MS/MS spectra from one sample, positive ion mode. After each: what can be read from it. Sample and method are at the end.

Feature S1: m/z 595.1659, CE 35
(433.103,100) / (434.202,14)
Tentative composition C27H31O15+. A better scan would help confirm this. Some main peaks are unassigned, so the spectrum may be mixed. Eluted at 24.8 min.

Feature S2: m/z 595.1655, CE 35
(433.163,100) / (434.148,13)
Tentative composition C27H31O15+. A better scan would help confirm this. Eluted at 24.8 min.

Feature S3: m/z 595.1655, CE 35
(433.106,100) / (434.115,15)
Tentative composition C27H31O15+. A better scan would help confirm this. Some main peaks are unassigned, so the spectrum may be mixed. Eluted at 24.8 min.

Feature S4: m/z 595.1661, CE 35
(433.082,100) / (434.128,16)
Tentative composition C27H31O15+. A better scan would help confirm this. Some main peaks are unassigned, so the spectrum may be mixed. Eluted at 24.8 min.

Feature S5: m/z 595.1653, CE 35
(433.115,100) "C21H21O10+" / (434.125,14)
Tentative composition C27H31O15+. A better scan would help confirm this. Eluted at 24.9 min.

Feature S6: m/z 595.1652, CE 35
(433.129,100) "C25H21O7+" / (434.134,15)
Tentative composition C27H31O15+. A better scan would help confirm this. Eluted at 24.9 min.

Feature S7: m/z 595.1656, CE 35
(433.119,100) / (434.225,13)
Tentative composition C27H31O15+. A better scan would help confirm this. Eluted at 24.9 min.

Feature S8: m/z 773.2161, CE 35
(448.980,100) "C14H9O17+" / (303.118,76) "C24H15+" / (610.850,29)
Tentative composition C33H41O21+. A better scan would help confirm this. Eluted at 28.0 min.

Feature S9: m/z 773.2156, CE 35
(449.025,100) "C8H17O21+" / (303.083,74) / (610.912,28)
Tentative composition C33H41O21+. A better scan would help confirm this. Eluted at 28.0 min.

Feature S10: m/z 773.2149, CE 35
(449.000,100) / (303.065,76) "C19H11O4+" / (610.854,27)
Tentative composition C33H41O21+. A better scan would help confirm this. Eluted at 28.1 min.

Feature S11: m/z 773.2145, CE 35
(448.995,100) / (303.109,71) "C13H19O8+" / (610.912,27)
Tentative composition C33H41O21+. A better scan would help confirm this. Eluted at 28.1 min.

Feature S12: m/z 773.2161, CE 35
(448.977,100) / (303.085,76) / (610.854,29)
Tentative composition C33H41O21+. A better scan would help confirm this. Some main peaks are unassigned, so the spectrum may be mixed. Eluted at 28.1 min.

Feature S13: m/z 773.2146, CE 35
(449.053,100) "C16H17O15+" / (303.128,68) "C10H23O10+" / (610.873,27)
Tentative composition C33H41O21+. A better scan would help confirm this. Eluted at 28.1 min.

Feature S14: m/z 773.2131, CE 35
(448.982,100) "C14H9O17+" / (303.120,73) "C17H19O5+" / (610.931,31)
Tentative composition C33H41O21+. A better scan would help confirm this. Eluted at 28.1 min.

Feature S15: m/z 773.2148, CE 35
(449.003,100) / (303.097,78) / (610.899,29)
Tentative composition C33H41O21+. A better scan would help confirm this. Some main peaks are unassigned, so the spectrum may be mixed. Eluted at 28.1 min.

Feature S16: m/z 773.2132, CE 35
(448.985,100) "C14H9O17+" / (303.097,60) / (610.864,29) / (449.979,17) / (304.132,9) / (612.033,6)
Tentative composition C33H41O21+. A better scan would help confirm this. Eluted at 28.1 min.

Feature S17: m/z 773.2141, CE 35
(448.980,100) "C14H9O17+" / (303.108,63) "C13H19O8+" / (610.905,28) / (449.995,14) / (304.146,8) / (611.988,7)
Tentative composition C33H41O21+. A better scan would help confirm this. Eluted at 28.1 min.

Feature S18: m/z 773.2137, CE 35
(449.027,100) "C8H17O21+" / (303.092,73) "C9H19O11+" / (610.905,30) / (450.106,16) / (304.106,9) / (611.906,5)
Tentative composition C33H41O21+. A better scan would help confirm this. Eluted at 28.2 min.

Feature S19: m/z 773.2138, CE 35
(448.995,100) / (303.107,63) "C13H19O8+" / (610.876,28) / (449.997,17) / (304.090,9) / (611.904,6)
Tentative composition C33H41O21+. A better scan would help confirm this. Eluted at 28.2 min.

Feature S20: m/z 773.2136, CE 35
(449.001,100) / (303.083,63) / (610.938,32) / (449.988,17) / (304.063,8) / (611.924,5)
Tentative composition C33H41O21+. A better scan would help confirm this. Eluted at 28.2 min.

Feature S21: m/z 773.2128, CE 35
(449.038,100) / (303.109,66) "C13H19O8+" / (610.896,29) / (450.092,16) / (304.155,8) / (611.779,7)
Tentative composition C33H41O21+. A better scan would help confirm this. Eluted at 28.2 min.

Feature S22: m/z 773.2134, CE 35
(449.042,100) "C12H17O18+" / (303.115,64) "C24H15+" / (610.884,28) / (450.033,12) / (304.127,6) / (611.969,5)
Tentative composition C33H41O21+. A better scan would help confirm this. Eluted at 28.2 min.

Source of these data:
Listed for the study as a whole: Lotus japonicus, blank sample
MS platform: LTQ-FT (Thermo Fisher Scientific)
Run details: organism: Lotus japonicus; ecotype: MG-20; tissue: flower
Study: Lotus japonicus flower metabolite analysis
